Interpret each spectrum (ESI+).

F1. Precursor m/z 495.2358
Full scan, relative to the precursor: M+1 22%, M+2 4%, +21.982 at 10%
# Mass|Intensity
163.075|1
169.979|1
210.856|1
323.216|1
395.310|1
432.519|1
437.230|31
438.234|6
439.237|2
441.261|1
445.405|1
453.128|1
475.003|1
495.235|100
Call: Ion formula probably C27H36NaO7+. RT 150 s. Collision energy 15.

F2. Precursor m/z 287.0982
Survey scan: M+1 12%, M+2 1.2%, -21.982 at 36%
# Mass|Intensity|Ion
123.052|14|C4H8N2NaO+ (C9H8O3 lost)
124.037|2|C4H7NNaO2+ (C9H9NO2 lost)
130.065|1|C9H8N+ (C4H8NNaO4 lost)
151.047|16|C5H8N2NaO2+ (C8H8O2 lost)
152.031|10|C5H7NNaO3+ (C8H9NO lost)
152.051|1|
159.041|2|
169.058|4|C5H10N2NaO3+ (C8H6O lost)
241.094|3|C12H14N2NaO2+ (CH2O2 lost)
242.077|19|C12H13NNaO3+ (CH3NO lost)
243.079|2|
270.071|24|
271.075|4|
287.098|100|C13H16N2NaO4+ (precursor)
Call: C13H16N2O4, seen as [M+Na]+; assigned to Phenylacetylglutamine, NC(=O)CCC(NC(=O)Cc1ccccc1)C(=O)O. Likely class: Carboxylic acids and derivatives. RT 138 s. Collision energy 15.
Candidates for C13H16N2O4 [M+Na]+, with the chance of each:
- 92% Phenylacetylglutamine, NC(=O)CCC(NC(=O)Cc1ccccc1)C(=O)O
- 8% not listed

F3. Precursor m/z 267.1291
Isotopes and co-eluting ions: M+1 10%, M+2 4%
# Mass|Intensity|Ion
103.056|27|C8H7+ (C3H13N2NaO4 lost)
109.982|27|
130.048|100|C3H9NNaO3+ (C8H11NO lost)
130.065|40|C9H8N+ (C2H12NNaO4 lost)
143.082|31|
158.058|46|
167.066|25|
167.075|26|
168.080|58|
170.059|37|
171.065|27|C8H11O4+ (C3H9N2Na lost)
192.990|26|
194.078|31|C8H13NNaO3+ (C3H7NO lost)
196.072|31|
Call: Tentatively hexanoylglutamine, CCCCCC(=O)NC(CCC(N)=O)C(=O)O or a related isomer (C11H20N2O4, [M+Na]+). A better scan would help confirm this. RT 159 s. Collision energy 15.
Candidates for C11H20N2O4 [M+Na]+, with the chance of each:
- 31% hexanoylglutamine, CCCCCC(=O)NC(CCC(N)=O)C(=O)O
- 4% isocaproylglutamine, CC(C)CCC(=O)NC(CCC(N)=O)C(=O)O
- 65% not listed

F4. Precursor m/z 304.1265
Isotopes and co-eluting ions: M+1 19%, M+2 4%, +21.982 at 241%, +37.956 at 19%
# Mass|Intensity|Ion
107.061|70|C6H7N2+ (C9H11NO4 lost)
113.070|66|C5H9N2O+ (C10H9NO3 lost)
116.059|95|
127.054|59|C10H7+ (C5H11N3O4 lost)
130.063|100|
130.067|92|
133.100|76|C10H13+ (C5H5N3O4 lost)
145.099|81|C6H13N2O2+ (C9H5NO2 lost)
152.105|73|
164.093|75|
187.107|63|
193.123|63|C12H17O2+ (C3HN3O2 lost)
215.004|83|
223.111|70|
Call: C15H18N3O4+; most likely C15H17N3O4 as [M+H]+. No structure assigned. Likely class: Carboxylic acids and derivatives. A better scan would help confirm this. RT 149 s. Collision energy 15.
Candidates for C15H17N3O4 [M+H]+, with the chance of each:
- 19% indol-3-ylacetylglutamine, NC(=O)CCC(NC(=O)Cc1c[nH]c2ccccc12)C(=O)O
- 3% NC(=O)C(CCC(=O)O)NC(=O)Cc1c[nH]c2ccccc12 (in silico)
- 78% not listed

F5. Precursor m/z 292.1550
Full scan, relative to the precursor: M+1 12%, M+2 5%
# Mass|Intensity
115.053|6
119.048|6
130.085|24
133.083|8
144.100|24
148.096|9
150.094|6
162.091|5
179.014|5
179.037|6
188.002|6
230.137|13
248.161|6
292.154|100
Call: Fragments with one fitting formula: 148.096 C6H14NO3+. RT 146 s. Collision energy 15.

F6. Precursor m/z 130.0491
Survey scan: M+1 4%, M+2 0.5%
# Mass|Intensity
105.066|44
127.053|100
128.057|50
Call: Ion formula probably C5H8NO3+. May be an in-source fragment. Some main peaks are unassigned, so the spectrum may be mixed. RT 139 s. Collision energy 15.

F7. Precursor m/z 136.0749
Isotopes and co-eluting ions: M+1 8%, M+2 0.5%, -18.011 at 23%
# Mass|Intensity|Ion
105.032|100|C7H5O+ (CH5N lost)
119.034|33|
123.068|41|
127.994|48|
Call: Composition C8H10NO+; not identified further. A better scan would help confirm this. RT 140 s. Collision energy 15.

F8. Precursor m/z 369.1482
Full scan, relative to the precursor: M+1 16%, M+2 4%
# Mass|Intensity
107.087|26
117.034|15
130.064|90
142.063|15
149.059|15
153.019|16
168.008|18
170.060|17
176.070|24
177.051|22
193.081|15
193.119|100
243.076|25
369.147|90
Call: Mass differences fit C6H8O6 to 193.119. Fragments with one fitting formula: 107.087 C8H11+. RT 158 s. Collision energy 15.

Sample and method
MS platform: Waters SYNAPT G2-S
